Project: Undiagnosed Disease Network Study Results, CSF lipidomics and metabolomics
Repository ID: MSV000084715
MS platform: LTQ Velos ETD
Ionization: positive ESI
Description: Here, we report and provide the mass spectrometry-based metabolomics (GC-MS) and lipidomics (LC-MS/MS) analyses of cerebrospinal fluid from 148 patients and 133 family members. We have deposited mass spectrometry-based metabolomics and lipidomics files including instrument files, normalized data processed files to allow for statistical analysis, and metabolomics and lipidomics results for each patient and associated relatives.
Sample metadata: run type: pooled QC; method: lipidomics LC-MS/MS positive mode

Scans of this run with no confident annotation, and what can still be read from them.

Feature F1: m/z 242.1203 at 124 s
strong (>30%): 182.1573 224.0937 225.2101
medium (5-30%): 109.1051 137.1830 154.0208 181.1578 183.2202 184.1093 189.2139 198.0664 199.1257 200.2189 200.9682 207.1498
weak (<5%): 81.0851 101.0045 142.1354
Best ion formula, uncertain: C12H20NO2S+. A better scan would help confirm this. Much of the strong signal is not assigned to this ion.

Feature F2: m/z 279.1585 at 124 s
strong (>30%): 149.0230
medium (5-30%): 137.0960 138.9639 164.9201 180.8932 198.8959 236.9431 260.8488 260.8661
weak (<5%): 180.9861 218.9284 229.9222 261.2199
Ion C16H23O4+, likely [M+H]+ of C16H22O4; structure open. Class: Benzene and substituted derivatives.
Chance of each structure for C16H22O4 [M+H]+: Dibutyl phthalate, CCCCOC(=O)c1ccccc1C(=O)OCCCC 0.13 | Diisobutyl phthalate, CC(C)COC(=O)c1ccccc1C(=O)OCC(C)C 0.05 | Octyl hydrogen phthalate, CCCCCCCCOC(=O)c1ccccc1C(=O)O 0.04 | something else 0.78
Peak formulas, by exact mass: 149.0230 = C8H5O3+ (loss of C8H18O) | 137.0960 = C9H13O+ (loss of C7H10O3)

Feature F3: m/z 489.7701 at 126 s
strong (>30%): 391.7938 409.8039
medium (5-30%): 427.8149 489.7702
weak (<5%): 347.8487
Reads as inorganic or metal-containing ion.

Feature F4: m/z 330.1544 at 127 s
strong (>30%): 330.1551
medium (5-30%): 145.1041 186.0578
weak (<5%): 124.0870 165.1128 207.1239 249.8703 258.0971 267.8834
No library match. Formula candidates: C16H28NO2S2+ (score 0.87, explains 67%). If right, neutral C16H27NO2S2, [M+H]+. If C16H28NO2S2+: fragments: 258.0971 C12H20NOS2+, 207.1239 C10H23S2+, 186.0578 C8H12NO2S+, 145.1041 C8H17S+.

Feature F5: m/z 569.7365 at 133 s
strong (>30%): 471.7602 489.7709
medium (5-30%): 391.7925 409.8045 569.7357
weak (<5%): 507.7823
Reads as inorganic or metal-containing ion.

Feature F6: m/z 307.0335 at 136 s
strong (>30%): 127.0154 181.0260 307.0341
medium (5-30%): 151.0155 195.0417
Best ion formula, uncertain: C7H17O9P2+. This ion alone may not settle the call.
Peak formulas, by exact mass: 307.0341 = C7H17O9P2+ precursor | 195.0417 = C6H12O5P+ (loss of CH5O4P) | 181.0260 = C5H10O5P+ (loss of C2H7O4P) | 151.0155 = C4H8O4P+ (loss of C3H9O5P) | 127.0154 = C2H8O4P+ (loss of C5H9O5P)

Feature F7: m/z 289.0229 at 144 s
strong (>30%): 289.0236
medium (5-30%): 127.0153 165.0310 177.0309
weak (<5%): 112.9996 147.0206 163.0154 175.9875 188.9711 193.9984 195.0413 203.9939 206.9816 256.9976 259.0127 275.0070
Likely COP1(=O)OCC2(CO1)COP(=O)(OC)OC2 (C7H14O8P2, [M+H]+).
Chance of each structure for C7H14O8P2 [M+H]+: COP1(=O)OCC2(CO1)COP(=O)(OC)OC2 0.78 | something else 0.22
Peak formulas, by exact mass: 289.0236 = C7H15O8P2+ precursor | 275.0070 = C6H13O8P2+ (loss of CH2) | 259.0127 = C6H13O7P2+ (loss of CH2O) | 256.9976 = C6H11O7P2+ (loss of CH4O) | 206.9816 = C2H9O7P2+ (loss of C5H6O) | 195.0413 = C6H12O5P+ (loss of CH3O3P) | 188.9711 = C2H7O6P2+ (loss of C5H8O2) | 177.0309 = C6H10O4P+ (loss of CH5O4P) | 165.0310 = C5H10O4P+ (loss of C2H5O4P) | 163.0154 = C5H8O4P+ (loss of C2H7O4P) | 147.0206 = C5H8O3P+ (loss of C2H7O5P) | 127.0153 = C2H8O4P+ (loss of C5H7O4P) | 112.9996 = CH6O4P+ (loss of C6H9O4P)

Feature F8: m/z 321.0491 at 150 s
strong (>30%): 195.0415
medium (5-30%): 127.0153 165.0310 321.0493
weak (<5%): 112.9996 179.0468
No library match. Formula candidates: C8H19O9P2+ (score 0.59, explains 100%); C14H15ClNaO5+ (score 0.16, explains 100%). If right, neutral C8H18O9P2, [M+H]+. If C8H19O9P2+: main product ions: 195.0415 C6H12O5P+, 165.0310 C5H10O4P+, 127.0153 C2H8O4P+.

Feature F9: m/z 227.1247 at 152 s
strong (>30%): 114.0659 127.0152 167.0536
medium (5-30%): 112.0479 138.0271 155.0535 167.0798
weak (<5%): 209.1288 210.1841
Best ion formula, uncertain: C8H15N6O2+. This ion alone may not settle the call.

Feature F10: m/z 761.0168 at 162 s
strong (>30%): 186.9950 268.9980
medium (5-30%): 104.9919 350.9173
Likely salt cluster ion: C18H27O18Na10+.

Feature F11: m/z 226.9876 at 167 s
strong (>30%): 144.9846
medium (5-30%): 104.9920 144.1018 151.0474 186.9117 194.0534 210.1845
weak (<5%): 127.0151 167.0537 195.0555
Likely salt cluster ion: C4H7O5Na4+. A better scan would help confirm this.

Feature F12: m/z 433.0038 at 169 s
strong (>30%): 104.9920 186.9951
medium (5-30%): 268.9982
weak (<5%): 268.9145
Likely salt cluster ion: C10H15O10Na6+.

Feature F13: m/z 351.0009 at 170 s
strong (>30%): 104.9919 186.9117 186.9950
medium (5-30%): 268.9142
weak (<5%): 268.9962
Likely salt cluster ion: C8H12O8Na5+.

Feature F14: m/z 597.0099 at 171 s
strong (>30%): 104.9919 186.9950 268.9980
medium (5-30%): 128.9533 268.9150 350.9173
Likely salt cluster ion: C14H21O14Na8+.

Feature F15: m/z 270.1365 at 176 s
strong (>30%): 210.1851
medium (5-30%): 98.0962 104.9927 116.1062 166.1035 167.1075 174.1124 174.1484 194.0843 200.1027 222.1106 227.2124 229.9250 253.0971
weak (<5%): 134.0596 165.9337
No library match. No formula scored well. By mass alone: 174.1484 C9H20NO2+, 98.0962 C6H12N+.

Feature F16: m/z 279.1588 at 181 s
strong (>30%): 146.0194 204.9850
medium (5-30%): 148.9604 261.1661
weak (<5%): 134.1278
Best ion formula, uncertain: C16H23O4+. A better scan would help confirm this. Much of the strong signal is not assigned to this ion.

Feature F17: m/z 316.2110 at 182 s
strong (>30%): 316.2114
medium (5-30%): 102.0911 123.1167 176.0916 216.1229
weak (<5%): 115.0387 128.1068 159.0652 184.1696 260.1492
Tentatively COC(=O)CCC(=O)OCCN1C(C)(C)CC(O)CC1(C)C (C16H29NO5, [M+H]+). Class: Fatty Acyls.
Chance of each structure for C16H29NO5 [M+H]+: COC(=O)CCC(=O)OCCN1C(C)(C)CC(O)CC1(C)C 0.62 | C=C(CC(=O)OC)OOCCN1C(C)(C)CC(O)CC1(C)C 0.07 | COC(=O)CCC(=O)OCCN1C(C)(C)CCC(O)C1(C)C 0.05 | something else 0.26
Peak formulas, by exact mass: 316.2114 = C16H30NO5+ precursor | 216.1229 = C10H18NO4+ (loss of C6H12O) | 184.1696 = C11H22NO+ (loss of C5H8O4) | 176.0916 = C7H14NO4+ (loss of C9H16O) | 159.0652 = C7H11O4+ (loss of C9H19NO) | 128.1068 = C7H14NO+ (loss of C9H16O4) | 123.1167 = C9H15+ (loss of C7H15NO5) | 115.0387 = C5H7O3+ | 102.0911 = C5H12NO+

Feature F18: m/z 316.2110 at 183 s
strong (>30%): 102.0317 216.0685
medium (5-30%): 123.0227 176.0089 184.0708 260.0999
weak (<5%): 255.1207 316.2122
Ion formula C16H30NO5+; adduct and structure open. A better scan would help confirm this. Much of the strong signal is not assigned to this ion.

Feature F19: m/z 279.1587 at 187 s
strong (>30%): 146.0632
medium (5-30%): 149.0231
Ion formula C16H23O4+; adduct and structure open. A better scan would help confirm this. Much of the strong signal is not assigned to this ion.
